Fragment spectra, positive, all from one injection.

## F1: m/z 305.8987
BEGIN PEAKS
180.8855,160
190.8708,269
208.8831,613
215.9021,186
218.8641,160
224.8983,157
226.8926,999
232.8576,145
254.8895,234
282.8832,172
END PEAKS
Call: Likely inorganic or metal-containing ion. Confidence 0.80. Observed at 797 s.

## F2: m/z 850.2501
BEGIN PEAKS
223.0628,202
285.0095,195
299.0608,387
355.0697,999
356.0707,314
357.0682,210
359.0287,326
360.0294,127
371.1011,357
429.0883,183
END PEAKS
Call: Likely siloxane background ion. Confidence 0.95. Observed at 656 s.

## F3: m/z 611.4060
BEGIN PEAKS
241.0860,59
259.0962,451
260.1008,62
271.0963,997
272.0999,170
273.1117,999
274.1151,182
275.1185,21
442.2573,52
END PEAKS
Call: [M+H]+ of C36H54N2O6, probably 6'',7''-dihydro-5',5'''-dicapsaicin, COc1cc(CNC(=O)CCCCC=CC(C)C)cc(-c2cc(CNC(=O)CCCCCCC(C)C)cc(OC)c2O)c1O. Likely class: Benzene and substituted derivatives. Confidence 0.72. Observed at 471 s.
Possible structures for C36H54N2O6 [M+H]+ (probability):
  0.72 6'',7''-dihydro-5',5'''-dicapsaicin, COc1cc(CNC(=O)CCCCC=CC(C)C)cc(-c2cc(CNC(=O)CCCCCCC(C)C)cc(OC)c2O)c1O
  0.28 something else
Peak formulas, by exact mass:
  442.2573 = C26H36NO5+ (C10H19NO lost)
  273.1117 = C16H17O4+
  271.0963 = C16H15O4+
  259.0962 = C15H15O4+
  241.0860 = C15H13O3+

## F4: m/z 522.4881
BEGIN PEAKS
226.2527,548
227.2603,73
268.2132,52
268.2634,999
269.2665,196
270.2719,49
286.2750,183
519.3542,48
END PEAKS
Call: Ranked ion formulas (unconfirmed): C33H64NO3+ (score 0.67, explains 69%). Top candidate: [M+H]+ of C33H63NO3. Assuming C33H64NO3+: assigned ions: 286.2750 C17H36NO2+, 268.2634 C17H34NO+, 226.2527 C15H32N+. Observed at 669 s.

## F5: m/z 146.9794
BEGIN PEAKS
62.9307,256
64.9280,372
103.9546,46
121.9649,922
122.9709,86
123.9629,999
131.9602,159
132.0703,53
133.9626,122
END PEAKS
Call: Likely inorganic or metal-containing ion. Confidence 0.80. Observed at 789 s.

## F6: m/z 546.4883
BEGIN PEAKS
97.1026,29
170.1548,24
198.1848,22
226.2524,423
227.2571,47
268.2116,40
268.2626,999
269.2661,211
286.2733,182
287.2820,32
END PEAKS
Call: Ranked ion formulas (unconfirmed): C35H64NO3+ (score 0.81, explains 61%). Top candidate: [M+H]+ of C35H63NO3. Assuming C35H64NO3+: assigned ions: 286.2733 C17H36NO2+, 268.2626 C17H34NO+, 226.2524 C15H32N+. Observed at 648 s.

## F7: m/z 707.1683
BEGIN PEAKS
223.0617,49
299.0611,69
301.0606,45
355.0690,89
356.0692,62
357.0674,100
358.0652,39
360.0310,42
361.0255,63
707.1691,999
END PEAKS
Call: Likely siloxane background ion. A better scan would help confirm this. Confidence 0.93. Observed at 602 s.

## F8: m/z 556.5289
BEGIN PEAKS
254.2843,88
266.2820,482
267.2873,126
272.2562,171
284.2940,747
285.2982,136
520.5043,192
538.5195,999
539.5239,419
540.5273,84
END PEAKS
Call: Likely the lipid Cer 34:0;O3 (C34H69NO4, [M+H]+). Confidence 0.86. Observed at 661 s.
Peak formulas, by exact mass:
  538.5195 = C34H68NO3+ (H2O lost)
  284.2940 = C18H38NO+
  254.2843 = C17H36N+

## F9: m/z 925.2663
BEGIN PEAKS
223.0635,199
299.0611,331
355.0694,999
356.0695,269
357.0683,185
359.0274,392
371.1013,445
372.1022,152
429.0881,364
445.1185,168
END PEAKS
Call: Likely siloxane background ion. Confidence 0.95. Observed at 684 s.

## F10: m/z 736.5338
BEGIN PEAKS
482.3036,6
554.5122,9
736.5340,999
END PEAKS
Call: Best ion formula, uncertain: C40H75NNaO9+. A better scan would help confirm this. Confidence 0.73. Observed at 595 s.
Peak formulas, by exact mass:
  736.5340 = precursor
  554.5122 = C34H68NO4+ (C6H7NaO5 lost)

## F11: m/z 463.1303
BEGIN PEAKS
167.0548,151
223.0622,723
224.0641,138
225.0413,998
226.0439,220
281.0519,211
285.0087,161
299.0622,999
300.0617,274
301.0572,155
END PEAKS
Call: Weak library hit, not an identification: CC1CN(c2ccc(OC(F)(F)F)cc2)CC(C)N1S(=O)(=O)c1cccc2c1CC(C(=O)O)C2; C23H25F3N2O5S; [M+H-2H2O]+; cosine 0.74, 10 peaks. Observed at 497 s.

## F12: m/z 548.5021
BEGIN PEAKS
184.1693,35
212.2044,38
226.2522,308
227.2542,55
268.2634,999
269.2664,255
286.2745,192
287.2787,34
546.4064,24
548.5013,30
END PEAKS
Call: Best ion formula, uncertain: C35H66NO3+. A better scan would help confirm this. Confidence 0.52. Observed at 672 s.
Peak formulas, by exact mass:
  548.5013 = precursor
  286.2745 = C17H36NO2+
  268.2634 = C17H34NO+
  226.2522 = C15H32N+

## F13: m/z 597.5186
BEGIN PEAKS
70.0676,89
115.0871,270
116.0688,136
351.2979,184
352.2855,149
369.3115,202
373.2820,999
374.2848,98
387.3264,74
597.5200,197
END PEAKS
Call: Ion C35H69N2O5+, likely [M+H]+ of C35H68N2O5; structure open. Likely class: Carboxylic acids and derivatives. Confidence 0.86. Observed at 667 s.
Possible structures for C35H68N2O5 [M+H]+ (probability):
  0.07 CCCCCCCCCCCCCC(=O)OC(CCCCCCCCCCCCC)CC(=O)NC(CCCN)C(=O)O (in silico)
  0.05 NAOrn 14:0/16:0, CCCCCCCCCCCCCC(=O)OC(CCCCCCCC)CCCCCCC(=O)NC(CCCN)C(=O)O
  0.04 CCCCCCCCCCCCCC(=O)OC(CCCCCCC)CCCCCCCC(=O)NC(CCCN)C(=O)O (in silico)
  0.84 something else
Peak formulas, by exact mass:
  597.5200 = precursor
  369.3115 = C21H41N2O3+
  352.2855 = C21H38NO3+
  115.0871 = C5H11N2O+

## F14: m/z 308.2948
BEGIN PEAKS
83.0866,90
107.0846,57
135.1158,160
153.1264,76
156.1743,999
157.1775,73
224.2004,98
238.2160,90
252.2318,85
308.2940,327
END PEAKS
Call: Ion C20H38NO+, likely [M+H]+ of C20H37NO; structure open. Confidence 0.84. Observed at 507 s.
Possible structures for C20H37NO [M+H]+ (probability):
  0.17 C=CCCCCCCCCNC(=O)CCCCCCCC=C (in silico)
  0.06 8-methyl-N-[(E)-8-methylnon-6-enyl]non-6-enamide, CC(C)C=CCCCCCNC(=O)CCCCC=CC(C)C
  0.77 something else
Peak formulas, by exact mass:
  308.2940 = precursor
  252.2318 = C16H30NO+ (C4H8 lost)
  238.2160 = C15H28NO+ (C5H10 lost)
  224.2004 = C14H26NO+ (C6H12 lost)
  156.1743 = C10H22N+ (C10H16O lost)
  153.1264 = C10H17O+ (C10H21N lost)
  135.1158 = C10H15+ (C10H23NO lost)
  107.0846 = C8H11+

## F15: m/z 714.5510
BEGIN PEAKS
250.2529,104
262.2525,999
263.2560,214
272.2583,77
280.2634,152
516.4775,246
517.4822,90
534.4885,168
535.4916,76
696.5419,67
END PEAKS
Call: Tentatively the lipid HexCer 34:2;O3 (C40H75NO9, [M+H]+). Confidence 0.53. Observed at 593 s.
Peak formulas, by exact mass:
  696.5419 = C40H74NO8+ (H2O lost)
  534.4885 = C34H64NO3+ (C6H12O6 lost)
  516.4775 = C34H62NO2+ (C6H14O7 lost)
  280.2634 = C18H34NO+
  272.2583 = C16H34NO2+
  262.2525 = C18H32N+
  250.2529 = C17H32N+

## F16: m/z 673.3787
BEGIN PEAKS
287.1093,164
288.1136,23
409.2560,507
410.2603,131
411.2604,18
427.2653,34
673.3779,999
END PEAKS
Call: Ion C32H58NaO13+, likely [M+Na]+ of C32H58O13; structure open. Confidence 0.76. Observed at 468 s.
Peak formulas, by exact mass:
  673.3779 = precursor
  427.2653 = C21H40NaO7+
  287.1093 = C11H20NaO7+

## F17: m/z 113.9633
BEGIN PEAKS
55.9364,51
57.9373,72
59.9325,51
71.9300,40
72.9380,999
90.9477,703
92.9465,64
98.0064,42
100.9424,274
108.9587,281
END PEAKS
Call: Likely inorganic or metal-containing ion. Confidence 0.80. Observed at 797 s.

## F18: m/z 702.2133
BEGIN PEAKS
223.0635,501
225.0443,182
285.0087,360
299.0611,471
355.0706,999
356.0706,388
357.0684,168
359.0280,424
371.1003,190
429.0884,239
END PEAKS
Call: Likely siloxane background ion. Confidence 0.95. Observed at 602 s.

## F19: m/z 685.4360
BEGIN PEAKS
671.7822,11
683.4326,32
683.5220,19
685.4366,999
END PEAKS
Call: Ion formula C42H63NaO4P+; adduct and structure open. This ion alone may not settle the call. Observed at 704 s.

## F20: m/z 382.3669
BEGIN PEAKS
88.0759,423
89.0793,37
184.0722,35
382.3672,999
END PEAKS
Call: Best ion formula, uncertain: C24H48NO2+. Confidence 0.84. Observed at 613 s.
Peak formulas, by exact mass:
  382.3672 = precursor
  88.0759 = C4H10NO+

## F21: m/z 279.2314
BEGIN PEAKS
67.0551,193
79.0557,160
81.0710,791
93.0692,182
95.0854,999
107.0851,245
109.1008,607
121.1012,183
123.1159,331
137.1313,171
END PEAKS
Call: Likely the lipid FA 18:3 (C18H30O2, [M+H]+). Confidence 0.81. Observed at 490 s.
Peak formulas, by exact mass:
  123.1159 = C9H15+ (C9H16O2 lost)
  121.1012 = C9H13+ (C9H18O2 lost)
  109.1008 = C8H13+ (C10H18O2 lost)
  107.0851 = C8H11+ (C10H20O2 lost)
  95.0854 = C7H11+ (C11H20O2 lost)
  93.0692 = C7H9+ (C11H22O2 lost)
  67.0551 = C5H7+

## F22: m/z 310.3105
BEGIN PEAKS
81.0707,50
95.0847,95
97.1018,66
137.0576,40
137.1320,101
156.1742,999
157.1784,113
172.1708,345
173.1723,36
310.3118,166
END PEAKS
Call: Best ion formula, uncertain: C20H40NO+. Confidence 0.77. Observed at 525 s.
Peak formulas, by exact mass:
  310.3118 = precursor
  156.1742 = C10H22N+ (C10H18O lost)
  137.1320 = C10H17+ (C10H23NO lost)
  97.1018 = C7H13+
  95.0847 = C7H11+
  81.0707 = C6H9+

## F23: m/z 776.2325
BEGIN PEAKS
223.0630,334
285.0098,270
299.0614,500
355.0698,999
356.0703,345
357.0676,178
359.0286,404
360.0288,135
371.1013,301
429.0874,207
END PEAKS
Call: Likely siloxane background ion. Confidence 0.95. Observed at 630 s.

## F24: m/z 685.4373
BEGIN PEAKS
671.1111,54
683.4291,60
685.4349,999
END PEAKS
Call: Ion formula C42H63NaO4P+; adduct and structure open. This ion alone may not settle the call. Observed at 702 s.

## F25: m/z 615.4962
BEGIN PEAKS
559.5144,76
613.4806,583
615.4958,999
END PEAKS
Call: Best ion formula, uncertain: C37H68NaO5+. A better scan would help confirm this. Observed at 716 s.

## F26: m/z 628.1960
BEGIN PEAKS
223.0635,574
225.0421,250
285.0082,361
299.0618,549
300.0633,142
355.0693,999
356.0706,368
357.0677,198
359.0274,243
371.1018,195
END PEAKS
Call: Likely siloxane background ion. Confidence 0.95. Observed at 571 s.

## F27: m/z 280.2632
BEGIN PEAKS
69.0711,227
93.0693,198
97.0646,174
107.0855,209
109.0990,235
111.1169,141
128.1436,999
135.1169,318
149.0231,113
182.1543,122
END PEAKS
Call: Ion C18H34NO+, likely [M+H]+ of C18H33NO; structure open. Confidence 0.80. Observed at 472 s.
Peak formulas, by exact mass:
  182.1543 = C11H20NO+ (C7H14 lost)
  135.1169 = C10H15+ (C8H19NO lost)
  128.1436 = C8H18N+ (C10H16O lost)
  111.1169 = C8H15+ (C10H19NO lost)
  107.0855 = C8H11+ (C10H23NO lost)
  97.0646 = C6H9O+ (C12H25N lost)
  93.0693 = C7H9+ (C11H25NO lost)

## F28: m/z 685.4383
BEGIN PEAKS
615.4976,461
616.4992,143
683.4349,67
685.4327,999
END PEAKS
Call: Likely siloxane background ion. A better scan would help confirm this. Confidence 0.87. Observed at 728 s.

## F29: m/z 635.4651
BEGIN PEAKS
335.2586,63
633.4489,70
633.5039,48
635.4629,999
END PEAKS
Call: Best ion formula, uncertain: C39H64NaO5+. A better scan would help confirm this. Observed at 653 s.

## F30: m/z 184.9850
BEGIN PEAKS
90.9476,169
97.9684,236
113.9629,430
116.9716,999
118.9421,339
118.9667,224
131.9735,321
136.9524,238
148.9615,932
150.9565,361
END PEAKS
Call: Likely inorganic or metal-containing ion. Confidence 0.80. Observed at 796 s.

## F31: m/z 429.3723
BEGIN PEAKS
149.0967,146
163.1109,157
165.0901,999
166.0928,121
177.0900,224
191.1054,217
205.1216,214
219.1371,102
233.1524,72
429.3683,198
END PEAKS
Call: Ion C29H49O2+, likely [M+H]+ of C29H48O2; structure open. Likely class: Prenol lipids. Confidence 0.72. Observed at 633 s.
Possible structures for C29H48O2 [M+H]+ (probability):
  0.30 C=C(C)CCCC(C)CCCC(C)CCCC1(C)CCc2c(C)c(O)c(C)c(C)c2O1
  0.03 C=C(C)C(CCC(C)CCCC(C)C)CCC1(C)CCc2c(C)c(O)c(C)c(C)c2O1
  0.67 something else
Peak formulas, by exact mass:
  429.3683 = precursor
  233.1524 = C15H21O2+ (C14H28 lost)
  219.1371 = C14H19O2+
  205.1216 = C13H17O2+
  177.0900 = C11H13O2+
  165.0901 = C10H13O2+
  163.1109 = C11H15O+
  149.0967 = C10H13O+

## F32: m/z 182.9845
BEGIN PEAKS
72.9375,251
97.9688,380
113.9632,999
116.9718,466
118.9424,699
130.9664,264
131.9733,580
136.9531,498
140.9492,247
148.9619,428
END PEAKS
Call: Likely inorganic or metal-containing ion. Confidence 0.80. Observed at 800 s.

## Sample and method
Source given for the study: food metagenome
Mass spectrometer: maXis
Material: food and beverage
Extract: ethanol
Method: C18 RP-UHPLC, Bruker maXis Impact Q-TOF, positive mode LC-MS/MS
Project: Global Foodomics dataset 3500
